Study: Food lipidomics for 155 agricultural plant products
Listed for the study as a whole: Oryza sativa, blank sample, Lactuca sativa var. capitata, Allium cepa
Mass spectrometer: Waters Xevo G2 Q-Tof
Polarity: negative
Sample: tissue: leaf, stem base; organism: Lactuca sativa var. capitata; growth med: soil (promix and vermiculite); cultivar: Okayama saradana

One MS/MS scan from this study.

{"title": "F1", "precursor_mz": 257.1768, "rt_sec": 88, "energy": 20, "mz": [176.843, 199.170], "int": [238, 999], "ion": ["", "C12H23O2-"]}
Assignment: Ion formula probably C14H25O4-. A better scan would help confirm this.
